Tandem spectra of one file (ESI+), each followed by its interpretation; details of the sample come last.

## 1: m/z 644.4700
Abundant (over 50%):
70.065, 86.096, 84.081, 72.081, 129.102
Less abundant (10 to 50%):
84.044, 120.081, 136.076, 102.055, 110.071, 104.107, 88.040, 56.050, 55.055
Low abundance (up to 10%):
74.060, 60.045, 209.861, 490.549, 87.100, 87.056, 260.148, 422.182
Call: Fragments with one fitting formula: 136.076 C8H10NO+, 129.102 C6H13N2O+, 120.081 C8H10N+, 110.071 C5H8N3+, 104.107 C5H14NO+, 102.055 C4H8NO2+, 88.040 C3H6NO2+, 87.056 C3H7N2O+, 86.096 C5H12N+, 84.081 C5H10N+, 84.044 C4H6NO+, 74.060 C3H8NO+, 72.081 C4H10N+, 70.065 C4H8N+, 60.045 C2H6NO+, 56.050 C3H6N+, 55.055 C4H7+. Observed at 3.9 min.

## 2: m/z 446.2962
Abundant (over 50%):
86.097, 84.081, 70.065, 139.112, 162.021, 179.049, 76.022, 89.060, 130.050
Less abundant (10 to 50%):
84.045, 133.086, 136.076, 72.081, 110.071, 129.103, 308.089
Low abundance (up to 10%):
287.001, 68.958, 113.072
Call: Composition C19H44NO10+; not identified further. Likely class: Organooxygen compounds. A better scan would help confirm this. Observed at 2.9 min.
Annotated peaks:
  139.112: C9H15O+
  133.086: C6H13O3+
  89.060: C4H9O2+

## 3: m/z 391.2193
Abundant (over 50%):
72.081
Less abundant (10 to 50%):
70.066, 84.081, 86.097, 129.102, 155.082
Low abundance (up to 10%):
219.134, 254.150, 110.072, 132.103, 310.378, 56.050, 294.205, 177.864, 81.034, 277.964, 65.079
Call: Fragments with one fitting formula: 155.082 C7H11N2O2+, 129.102 C6H13N2O+, 110.072 C5H8N3+, 86.097 C5H12N+, 84.081 C5H10N+, 81.034 C5H5O+, 72.081 C4H10N+, 70.066 C4H8N+, 56.050 C3H6N+. Observed at 0.4 min.

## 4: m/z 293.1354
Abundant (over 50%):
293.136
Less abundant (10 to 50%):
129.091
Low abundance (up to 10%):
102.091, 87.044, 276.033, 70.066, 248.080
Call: Fragments with one fitting formula: 129.091 C7H13O2+, 102.091 C5H12NO+, 87.044 C4H7O2+, 70.066 C4H8N+. Ranked ion formulas (unconfirmed): C12H25N2O2S2+ (77% of fragment height). Observed at 2.7 min.

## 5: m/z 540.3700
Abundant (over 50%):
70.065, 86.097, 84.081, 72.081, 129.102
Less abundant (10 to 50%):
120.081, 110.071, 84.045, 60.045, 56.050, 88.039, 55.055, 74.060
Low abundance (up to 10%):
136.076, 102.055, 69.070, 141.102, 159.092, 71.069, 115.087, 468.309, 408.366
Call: Fragments with one fitting formula: 159.092 C10H11N2+, 141.102 C7H13N2O+, 136.076 C8H10NO+, 129.102 C6H13N2O+, 120.081 C8H10N+, 110.071 C5H8N3+, 102.055 C4H8NO2+, 88.039 C3H6NO2+, 86.097 C5H12N+, 84.081 C5H10N+, 84.045 C4H6NO+, 74.060 C3H8NO+, 72.081 C4H10N+, 70.065 C4H8N+, 69.070 C5H9+, 60.045 C2H6NO+, 56.050 C3H6N+, 55.055 C4H7+. Observed at 3.2 min.

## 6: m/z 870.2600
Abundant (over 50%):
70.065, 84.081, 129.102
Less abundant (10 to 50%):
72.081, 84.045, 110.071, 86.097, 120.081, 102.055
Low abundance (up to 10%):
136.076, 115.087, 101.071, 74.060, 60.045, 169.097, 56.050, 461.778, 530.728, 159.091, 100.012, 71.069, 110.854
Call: Fragments with one fitting formula: 136.076 C8H10NO+, 129.102 C6H13N2O+, 120.081 C8H10N+, 115.087 C5H11N2O+, 110.071 C5H8N3+, 102.055 C4H8NO2+, 101.071 C4H9N2O+, 86.097 C5H12N+, 84.081 C5H10N+, 84.045 C4H6NO+, 74.060 C3H8NO+, 72.081 C4H10N+, 70.065 C4H8N+. Observed at 3.2 min.

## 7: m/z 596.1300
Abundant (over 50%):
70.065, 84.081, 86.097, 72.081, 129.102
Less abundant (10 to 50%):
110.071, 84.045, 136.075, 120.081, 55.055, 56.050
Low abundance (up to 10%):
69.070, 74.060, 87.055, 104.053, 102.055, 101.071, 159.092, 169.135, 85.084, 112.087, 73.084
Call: Fragments with one fitting formula: 159.092 C10H11N2+, 129.102 C6H13N2O+, 120.081 C8H10N+, 110.071 C5H8N3+, 102.055 C4H8NO2+, 101.071 C4H9N2O+, 87.055 C3H7N2O+, 86.097 C5H12N+, 84.081 C5H10N+, 84.045 C4H6NO+, 74.060 C3H8NO+, 72.081 C4H10N+, 70.065 C4H8N+, 69.070 C5H9+, 56.050 C3H6N+, 55.055 C4H7+. Observed at 3.4 min.

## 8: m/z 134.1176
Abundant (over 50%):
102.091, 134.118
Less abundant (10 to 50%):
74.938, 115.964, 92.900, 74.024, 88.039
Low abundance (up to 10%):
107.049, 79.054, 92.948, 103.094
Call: Ion C6H16NO2+, likely [M]+ of C6H16NO2; structure open. Observed at 0.6 min.
Annotated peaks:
  134.118: C6H16NO2+ precursor
  102.091: C5H12NO+
Structure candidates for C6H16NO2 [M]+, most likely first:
  COC(O)C[N+](C)(C)C (in silico) 0.21
  something else 0.79

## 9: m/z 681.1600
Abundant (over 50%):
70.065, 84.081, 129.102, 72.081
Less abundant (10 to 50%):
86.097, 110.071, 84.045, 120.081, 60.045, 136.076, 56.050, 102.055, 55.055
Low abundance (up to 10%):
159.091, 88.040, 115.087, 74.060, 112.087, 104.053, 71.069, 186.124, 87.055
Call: Fragments with one fitting formula: 159.091 C10H11N2+, 136.076 C8H10NO+, 129.102 C6H13N2O+, 120.081 C8H10N+, 115.087 C5H11N2O+, 112.087 C5H10N3+, 110.071 C5H8N3+, 102.055 C4H8NO2+, 88.040 C3H6NO2+, 86.097 C5H12N+, 84.081 C5H10N+, 84.045 C4H6NO+, 74.060 C3H8NO+, 72.081 C4H10N+, 70.065 C4H8N+, 60.045 C2H6NO+, 56.050 C3H6N+, 55.055 C4H7+. Observed at 3.2 min.

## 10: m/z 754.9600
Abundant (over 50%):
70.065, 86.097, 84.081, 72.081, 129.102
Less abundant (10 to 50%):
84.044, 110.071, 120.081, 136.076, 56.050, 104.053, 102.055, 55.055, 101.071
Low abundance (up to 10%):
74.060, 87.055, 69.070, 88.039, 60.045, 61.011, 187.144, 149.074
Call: Fragments with one fitting formula: 136.076 C8H10NO+, 129.102 C6H13N2O+, 120.081 C8H10N+, 110.071 C5H8N3+, 102.055 C4H8NO2+, 101.071 C4H9N2O+, 88.039 C3H6NO2+, 87.055 C3H7N2O+, 86.097 C5H12N+, 84.081 C5H10N+, 84.044 C4H6NO+, 74.060 C3H8NO+, 72.081 C4H10N+, 70.065 C4H8N+, 69.070 C5H9+, 56.050 C3H6N+, 55.055 C4H7+. Observed at 3.8 min.

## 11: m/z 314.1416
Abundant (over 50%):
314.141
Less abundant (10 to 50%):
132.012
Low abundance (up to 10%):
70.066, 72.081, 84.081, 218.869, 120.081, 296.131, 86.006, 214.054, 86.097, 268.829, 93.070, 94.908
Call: Neutral losses: H2O to 296.131. Ranked ion formulas (unconfirmed): C15H24NO4S+ (80% of fragment height). The first would be C15H23NO4S as [M+H]+. Under C15H24NO4S+: main product ions: 296.131 C15H22NO3S+, 214.054 C9H12NO3S+, 132.012 C4H6NO2S+, 120.081 C8H10N+, 93.070 C7H9+, 86.097 C5H12N+, 86.006 C3H4NS+, 84.081 C5H10N+, 72.081 C4H10N+, 70.066 C4H8N+. Observed at 3.0 min.

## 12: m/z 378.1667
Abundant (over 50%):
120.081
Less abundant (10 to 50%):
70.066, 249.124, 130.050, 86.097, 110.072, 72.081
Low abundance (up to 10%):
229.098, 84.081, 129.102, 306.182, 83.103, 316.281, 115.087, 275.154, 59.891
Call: Neutral losses: C5H7NO3 to 249.124. Fragments with one fitting formula: 130.050 C5H8NO3+, 129.102 C6H13N2O+, 120.081 C8H10N+, 86.097 C5H12N+, 84.081 C5H10N+, 72.081 C4H10N+, 70.066 C4H8N+. Ranked ion formulas (unconfirmed): C18H24N3O6+ (85% of fragment height). Observed at 2.3 min.

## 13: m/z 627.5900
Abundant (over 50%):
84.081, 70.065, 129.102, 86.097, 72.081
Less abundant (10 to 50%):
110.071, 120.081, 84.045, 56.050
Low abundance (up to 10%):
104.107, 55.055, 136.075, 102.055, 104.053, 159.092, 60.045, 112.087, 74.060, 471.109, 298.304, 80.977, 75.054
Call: Fragments with one fitting formula: 159.092 C10H11N2+, 129.102 C6H13N2O+, 120.081 C8H10N+, 110.071 C5H8N3+, 104.107 C5H14NO+, 102.055 C4H8NO2+, 86.097 C5H12N+, 84.081 C5H10N+, 84.045 C4H6NO+, 72.081 C4H10N+, 70.065 C4H8N+, 60.045 C2H6NO+, 56.050 C3H6N+, 55.055 C4H7+. Observed at 3.4 min.

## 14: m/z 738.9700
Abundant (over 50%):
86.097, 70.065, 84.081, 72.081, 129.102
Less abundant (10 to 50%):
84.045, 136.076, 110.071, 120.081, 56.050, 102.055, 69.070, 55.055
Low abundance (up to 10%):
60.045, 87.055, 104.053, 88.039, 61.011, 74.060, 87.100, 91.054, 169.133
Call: Fragments with one fitting formula: 136.076 C8H10NO+, 129.102 C6H13N2O+, 120.081 C8H10N+, 110.071 C5H8N3+, 102.055 C4H8NO2+, 88.039 C3H6NO2+, 87.055 C3H7N2O+, 86.097 C5H12N+, 84.081 C5H10N+, 84.045 C4H6NO+, 72.081 C4H10N+, 70.065 C4H8N+, 69.070 C5H9+, 60.045 C2H6NO+, 56.050 C3H6N+, 55.055 C4H7+. Observed at 3.8 min.

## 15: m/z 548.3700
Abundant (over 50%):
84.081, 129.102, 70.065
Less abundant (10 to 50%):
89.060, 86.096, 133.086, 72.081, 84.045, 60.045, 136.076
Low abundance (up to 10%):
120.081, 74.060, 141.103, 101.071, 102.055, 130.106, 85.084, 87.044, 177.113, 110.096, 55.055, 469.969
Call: Fragments with one fitting formula: 141.103 C7H13N2O+, 136.076 C8H10NO+, 133.086 C6H13O3+, 129.102 C6H13N2O+, 120.081 C8H10N+, 89.060 C4H9O2+, 86.096 C5H12N+, 84.081 C5H10N+, 84.045 C4H6NO+, 74.060 C3H8NO+, 72.081 C4H10N+, 70.065 C4H8N+, 60.045 C2H6NO+. Ranked ion formulas (unconfirmed): C30H50N3O6+ (95% of fragment height). Observed at 3.3 min.

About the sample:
Source: Mus musculus
Acquired on: Q Exactive
Preparation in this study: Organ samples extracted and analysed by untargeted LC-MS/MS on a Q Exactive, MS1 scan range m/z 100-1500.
Sex: female
Project: ABX 3D Mouse Plates 22-28
